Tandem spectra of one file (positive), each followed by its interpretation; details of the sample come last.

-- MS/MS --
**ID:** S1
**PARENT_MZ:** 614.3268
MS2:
{183.150, 41.1}, {194.056, 10.6} "C8H8N3O3+", {211.145, 35.5} "C11H19N2O2+", {215.141, 6.2}, {229.156, 11.5} "C14H19N3+•", {261.135, 100.0} "C13H17N4O2+", {262.137, 14.0}, {289.130, 32.2} "C14H17N4O3+"
{290.132, 8.1}, {326.205, 5.8} "C16H28N3O4+"
-> Ion formula probably C30H44N7O7+. RT 6.1 min.

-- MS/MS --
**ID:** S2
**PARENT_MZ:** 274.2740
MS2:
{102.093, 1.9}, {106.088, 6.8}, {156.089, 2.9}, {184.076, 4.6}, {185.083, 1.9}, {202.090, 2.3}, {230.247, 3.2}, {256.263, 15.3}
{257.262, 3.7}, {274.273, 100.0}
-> Composition C16H36NO2+; not identified further. This scan alone may not settle the call. RT 6.2 min.

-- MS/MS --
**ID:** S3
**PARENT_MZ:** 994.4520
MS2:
{233.129, 36.3} "C13H17N2O2+", {261.123, 82.5} "C14H17N2O3+", {359.119, 24.4}, {376.186, 100.0}, {377.186, 22.1}, {506.186, 37.1}, {591.278, 31.2}, {619.273, 63.1}
{620.279, 17.9}, {994.459, 23.3} "C47H64N9O15+ precursor"
-> Ion formula probably C47H64N9O15+. RT 6.2 min.

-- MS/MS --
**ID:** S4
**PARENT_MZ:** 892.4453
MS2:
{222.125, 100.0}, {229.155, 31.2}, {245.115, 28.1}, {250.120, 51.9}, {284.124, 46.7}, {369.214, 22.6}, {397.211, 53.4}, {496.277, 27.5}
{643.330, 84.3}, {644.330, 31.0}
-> Unknown. RT 6.3 min.

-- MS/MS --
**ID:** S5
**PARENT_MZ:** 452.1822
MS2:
{133.091, 7.3}, {136.078, 11.3} "C5H14NOS+", {138.056, 7.6}, {167.091, 6.8} "C6H15O5+", {196.046, 6.6}, {242.046, 7.2}, {251.139, 21.2}, {339.100, 100.0}
{340.101, 16.6}, {452.181, 55.2} "C19H31N3NaO6S+ precursor"
-> Ion C19H31N3NaO6S+, likely [M+Na]+ of C19H31N3O6S; structure open. This scan alone may not settle the call. RT 6.3 min.

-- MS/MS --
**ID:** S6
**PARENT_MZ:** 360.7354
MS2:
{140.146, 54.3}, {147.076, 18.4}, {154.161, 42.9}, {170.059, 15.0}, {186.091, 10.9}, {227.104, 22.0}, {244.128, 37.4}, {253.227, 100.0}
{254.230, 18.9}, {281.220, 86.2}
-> No confident match or formula. RT 6.3 min.

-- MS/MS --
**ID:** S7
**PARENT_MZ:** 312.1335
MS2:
{152.069, 15.8} "C8H10NO2+", {156.080, 38.8} "C11H10N+", {157.082, 15.5}, {188.074, 14.5}, {193.100, 12.3} "C15H13+", {208.100, 12.5}, {266.124, 11.7}, {295.108, 100.0} "C17H15N2O3+"
{296.109, 26.3}, {312.132, 19.4} "C17H18N3O3+ precursor"
-> Ion C17H18N3O3+, likely [M+H]+ of C17H17N3O3; structure open. RT 6.4 min.

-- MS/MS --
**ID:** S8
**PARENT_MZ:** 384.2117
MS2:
{127.087, 8.9} "C6H11N2O+", {142.090, 10.8}, {155.080, 10.5}, {169.136, 14.7}, {170.076, 9.9} "C3H12N3O5+", {215.140, 100.0} "C13H17N3+•", {238.120, 8.6}, {239.139, 8.5} "C12H19N2O3+"
{267.134, 30.4} "C13H19N2O4+", {268.135, 7.5}
-> Ion formula probably C18H30N3O6+. RT 6.5 min.

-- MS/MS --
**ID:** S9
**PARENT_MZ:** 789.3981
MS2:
{183.149, 3.1}, {211.145, 3.2}, {227.095, 3.7}, {229.155, 6.4}, {230.114, 3.2}, {244.128, 6.6} "C10H18N3O4+", {307.126, 10.2}, {406.194, 100.0}
{407.198, 20.7}, {547.277, 5.8}
-> Ion formula probably C36H58N6NaO12+. RT 6.5 min.

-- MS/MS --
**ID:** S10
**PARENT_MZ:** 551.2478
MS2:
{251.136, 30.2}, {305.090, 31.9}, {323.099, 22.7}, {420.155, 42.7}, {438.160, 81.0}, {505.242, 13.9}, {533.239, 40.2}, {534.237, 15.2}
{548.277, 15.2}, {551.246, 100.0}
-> Mass differences fit H2O to 533.239, CH2O2 to 505.242. RT 6.5 min.

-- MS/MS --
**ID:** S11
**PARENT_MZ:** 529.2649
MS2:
{167.082, 21.6}, {170.061, 7.3}, {195.077, 19.3} "C9H11N2O3+", {227.119, 100.0}, {228.119, 9.2} "C6H18N3O6+", {229.157, 13.6} "C16H21O+", {255.112, 95.5} "C15H15N2O2+", {256.118, 13.8}
{283.105, 23.1} "C13H17NO6+•", {284.111, 8.3}
-> Ion formula probably C27H37N4O7+. This ion alone may not settle the call. RT 6.5 min.

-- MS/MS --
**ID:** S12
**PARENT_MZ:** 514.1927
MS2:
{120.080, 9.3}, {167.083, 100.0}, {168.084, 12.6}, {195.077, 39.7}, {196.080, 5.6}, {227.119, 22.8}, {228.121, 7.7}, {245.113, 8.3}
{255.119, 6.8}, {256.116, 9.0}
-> Low-mass fragments fit 120.080 C8H10N+. RT 6.5 min.

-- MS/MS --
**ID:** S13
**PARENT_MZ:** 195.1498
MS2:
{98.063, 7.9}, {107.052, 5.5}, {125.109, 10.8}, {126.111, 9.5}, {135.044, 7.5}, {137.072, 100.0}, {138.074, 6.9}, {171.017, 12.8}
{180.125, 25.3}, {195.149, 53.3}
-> Ion formula probably C11H19N2O+. This scan alone may not settle the call. RT 6.6 min.

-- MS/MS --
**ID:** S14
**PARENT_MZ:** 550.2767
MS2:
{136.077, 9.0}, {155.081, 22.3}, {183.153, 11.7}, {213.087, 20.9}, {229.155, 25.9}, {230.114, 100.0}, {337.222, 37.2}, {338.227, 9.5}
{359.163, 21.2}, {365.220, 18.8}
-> Not annotated. RT 6.7 min.

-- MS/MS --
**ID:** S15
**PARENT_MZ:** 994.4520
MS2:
{233.129, 35.4}, {261.123, 100.0} "C14H17N2O3+", {359.118, 28.3}, {376.187, 96.0}, {377.190, 30.6}, {506.187, 45.2}, {591.275, 20.1}, {619.272, 64.4}
{620.278, 25.9}, {994.453, 27.6} "C47H64N9O15+ precursor"
-> Ion formula probably C47H64N9O15+. RT 6.7 min.

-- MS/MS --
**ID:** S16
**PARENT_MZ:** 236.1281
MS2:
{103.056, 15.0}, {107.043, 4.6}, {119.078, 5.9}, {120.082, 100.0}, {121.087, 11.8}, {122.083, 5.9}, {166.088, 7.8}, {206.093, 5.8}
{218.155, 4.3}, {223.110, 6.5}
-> Ion formula probably C13H18NO3+. This spectrum alone may not be enough to confirm it. RT 6.7 min.

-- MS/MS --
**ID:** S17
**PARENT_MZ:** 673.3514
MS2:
{229.158, 12.4} "C16H21O+", {244.129, 12.3}, {245.111, 21.2}, {266.117, 10.0} "C17H16NO2+", {284.124, 9.8}, {545.297, 15.7} "C28H41N4O7+", {546.298, 10.3}, {628.328, 12.2} "C30H47N5NaO8+"
{628.371, 9.0}, {673.354, 100.0} "C31H50N6NaO9+ precursor"
-> Ion C31H50N6NaO9+, likely [M+Na]+ of C31H50N6O9; structure open. This scan alone may not settle the call. RT 6.8 min.

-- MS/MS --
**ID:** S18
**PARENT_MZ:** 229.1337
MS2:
{132.082, 4.5}, {136.066, 6.9}, {137.072, 7.2}, {159.093, 19.0}, {185.107, 7.2} "C12H13N2+", {186.114, 5.2}, {213.102, 17.1} "C13H13N2O+", {214.110, 100.0} "C13H14N2O+•"
{215.112, 13.1}, {229.134, 52.6} "C14H17N2O+ precursor"
-> Ion C14H17N2O+, likely [M+H]+ of C14H16N2O; structure open. This scan alone may not settle the call. RT 6.8 min.
Structure candidates for C14H16N2O [M+H]+, most likely first: Aureusimine B, CC(C)c1ncc(Cc2ccccc2)[nH]c1=O (0.28) | something else (0.72)

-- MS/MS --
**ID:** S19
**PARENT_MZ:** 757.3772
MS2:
{199.107, 24.5} "C9H15N2O3+", {227.103, 64.5}, {229.118, 10.4}, {229.152, 6.9}, {267.134, 48.2}, {268.138, 7.0}, {326.170, 6.8} "C15H24N3O5+", {344.179, 100.0} "C15H26N3O6+"
{345.183, 21.1}, {414.199, 7.8}
-> Ion formula probably C37H53N6O11+. RT 6.8 min.

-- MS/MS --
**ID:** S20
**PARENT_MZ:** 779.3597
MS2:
{183.150, 18.1}, {200.131, 21.2} "C13H16N2+•", {229.151, 21.6} "C9H22N2NaO3+", {230.111, 16.4}, {244.131, 56.1} "C13H19NNaO2+", {245.128, 14.9}, {341.206, 13.9}, {680.285, 29.5} "C32H43N5NaO10+"
{681.290, 13.6}, {779.356, 100.0} "C37H52N6NaO11+ precursor"
-> Ion formula probably C37H52N6NaO11+. This ion alone may not settle the call. RT 6.9 min.

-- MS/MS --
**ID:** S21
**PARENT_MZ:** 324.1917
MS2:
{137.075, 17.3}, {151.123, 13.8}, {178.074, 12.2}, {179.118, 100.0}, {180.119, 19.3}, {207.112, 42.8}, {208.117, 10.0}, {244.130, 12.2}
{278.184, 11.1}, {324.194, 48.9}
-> Composition C16H26N3O4+; not identified further. This scan alone may not settle the call. RT 6.9 min.

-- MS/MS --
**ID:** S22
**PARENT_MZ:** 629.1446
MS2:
{97.031, 36.2}, {152.057, 100.0}, {183.152, 29.3}, {206.054, 13.3}, {211.145, 27.6}, {229.155, 19.2} "C11H21N2O3+", {244.131, 12.0}, {273.134, 53.7}
{301.127, 34.0}, {478.099, 12.2} "C16H17N9O7P+"
-> Ion C20H26N10O12P+, likely [M+H]+ of C20H25N10O12P; structure open. This scan alone may not settle the call. RT 7.0 min.
Structure candidates for C20H25N10O12P [M+H]+, most likely first: Nc1nc2c(ncn2C2OC(COP(=O)(O)OC3C(CO)OC(n4cnc5c(=O)[nH]c(N)nc54)C3O)C(O)C2O)c(=O)[nH]1 (0.19) | Nc1nc2c(ncn2C2OC(COP(=O)(O)OCC3OC(n4cnc5c(=O)[nH]c(N)nc54)C(O)C3O)C(O)C2O)c(=O)[nH]1 (0.14) | Nc1nc2c(ncn2C2OC(COP(=O)(O)OC3C(O)C(CO)OC3n3cnc4c(=O)[nH]c(N)nc43)C(O)C2O)c(=O)[nH]1 (0.07) | something else (0.60)

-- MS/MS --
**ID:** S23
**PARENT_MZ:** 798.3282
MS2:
{229.151, 6.9} "C9H22N2NaO3+", {397.198, 4.8}, {441.181, 7.5}, {459.182, 68.3}, {460.193, 10.1}, {528.209, 6.4}, {574.212, 13.3}, {575.216, 4.5}
{780.318, 4.4} "C35H47N7NaO12+", {798.324, 100.0} "C35H49N7NaO13+ precursor"
-> Ion C35H49N7NaO13+, likely [M+Na]+ of C35H49N7O13; structure open. This ion alone may not settle the call. RT 7.0 min.

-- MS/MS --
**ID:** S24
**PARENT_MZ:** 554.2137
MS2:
{130.059, 6.5}, {136.077, 26.5}, {227.061, 5.9}, {227.100, 12.5}, {229.153, 12.3} "C11H21N2O3+", {231.117, 5.7} "C18H15+", {245.113, 100.0} "C10H17N2O5+", {246.115, 17.5}
{282.111, 7.2} "C17H16NO3+", {475.337, 6.0}
-> Ion formula probably C28H32N3O9+. This scan alone may not settle the call. RT 7.1 min.

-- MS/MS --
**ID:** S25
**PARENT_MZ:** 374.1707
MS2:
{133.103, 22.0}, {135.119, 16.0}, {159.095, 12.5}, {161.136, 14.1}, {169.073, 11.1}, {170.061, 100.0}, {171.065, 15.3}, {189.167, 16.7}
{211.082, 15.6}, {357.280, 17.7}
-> No annotation. RT 7.4 min.

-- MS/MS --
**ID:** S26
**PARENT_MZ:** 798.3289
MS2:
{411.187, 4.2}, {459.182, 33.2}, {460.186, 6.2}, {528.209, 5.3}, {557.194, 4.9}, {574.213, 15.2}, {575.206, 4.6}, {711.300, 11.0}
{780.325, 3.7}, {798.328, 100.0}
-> Ion C35H49N7NaO13+, likely [M+Na]+ of C35H49N7O13; structure open. This ion alone may not settle the call. RT 7.8 min.

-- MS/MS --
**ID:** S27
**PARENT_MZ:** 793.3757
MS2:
{136.078, 24.8}, {197.125, 12.1}, {203.104, 100.0} "C9H11N6+", {225.125, 18.7} "C14H15N3+•", {340.156, 14.5}, {366.168, 18.1}, {383.192, 17.2}, {411.186, 69.1}
{412.192, 14.7}, {574.251, 14.2}
-> Ion C35H53N8O13+, likely [M+NH4]+ of C35H49N7O13; structure open. RT 7.8 min.

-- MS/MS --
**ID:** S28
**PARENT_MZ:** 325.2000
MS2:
{111.047, 12.2}, {137.115, 6.0}, {139.041, 5.4}, {163.041, 5.4}, {209.117, 100.0} "C12H17O3+", {210.123, 11.5}, {237.079, 5.4}, {237.112, 17.0} "C13H17O4+"
{238.113, 5.7}, {266.138, 7.3}
-> Ion C18H29O5+, likely [M+H]+ of C18H28O5; structure open. This scan alone may not settle the call. RT 8.1 min.

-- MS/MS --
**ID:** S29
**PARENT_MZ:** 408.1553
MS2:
{156.028, 5.9} "C6H6NO4+", {170.060, 100.0} "C11H8NO+", {171.020, 24.1}, {171.068, 7.5}, {172.014, 10.5}, {184.074, 5.3}, {215.084, 9.2} "C17H11+", {230.104, 5.9}
{264.260, 6.2}, {365.213, 6.2}
-> Ion C22H22N3O5+, likely [M+H]+ of C22H21N3O5; structure open. This scan alone may not settle the call. RT 8.4 min.

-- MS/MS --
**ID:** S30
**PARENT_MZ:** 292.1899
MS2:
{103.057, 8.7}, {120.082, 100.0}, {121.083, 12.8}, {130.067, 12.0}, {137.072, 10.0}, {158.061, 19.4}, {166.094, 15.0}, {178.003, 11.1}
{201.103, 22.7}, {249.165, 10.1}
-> Composition C17H26NO3+; not identified further. This scan alone may not settle the call. Much of the strong signal is not assigned to this ion. RT 8.5 min.

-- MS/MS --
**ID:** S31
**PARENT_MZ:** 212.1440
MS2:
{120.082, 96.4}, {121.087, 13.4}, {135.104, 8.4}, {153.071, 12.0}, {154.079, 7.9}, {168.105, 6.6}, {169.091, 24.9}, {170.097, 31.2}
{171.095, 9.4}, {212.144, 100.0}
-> Composition C15H18N+; not identified further. This scan alone may not settle the call. RT 8.8 min.

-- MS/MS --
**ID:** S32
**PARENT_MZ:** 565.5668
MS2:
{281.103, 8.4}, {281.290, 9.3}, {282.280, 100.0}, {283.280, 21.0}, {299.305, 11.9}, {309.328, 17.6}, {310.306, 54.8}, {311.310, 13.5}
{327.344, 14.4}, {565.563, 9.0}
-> Composition C36H73N2O2+; not identified further. This scan alone may not settle the call. RT 8.8 min.

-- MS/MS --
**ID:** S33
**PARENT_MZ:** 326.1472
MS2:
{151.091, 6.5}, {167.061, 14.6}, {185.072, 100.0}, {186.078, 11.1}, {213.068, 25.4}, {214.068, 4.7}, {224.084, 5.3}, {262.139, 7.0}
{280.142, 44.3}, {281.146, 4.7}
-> Ion formula probably C18H20N3O3+. This scan alone may not settle the call. RT 8.9 min.

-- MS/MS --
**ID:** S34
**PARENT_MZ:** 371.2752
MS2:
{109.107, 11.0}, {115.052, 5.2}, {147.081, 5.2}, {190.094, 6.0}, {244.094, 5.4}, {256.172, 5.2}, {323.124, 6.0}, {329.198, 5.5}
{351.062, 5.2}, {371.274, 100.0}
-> Ion formula probably C19H40NaO5+. This ion alone may not settle the call. RT 9.0 min.

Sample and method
Sample origin: Staphylococcus aureus
MS platform: maXis
Method: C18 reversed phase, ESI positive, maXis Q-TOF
Setting: anaerobic culture
Medium: BHI liquid medium
Material: culture supernatant XAD16 extract
Strain: JE2
Treatment: monoculture
Data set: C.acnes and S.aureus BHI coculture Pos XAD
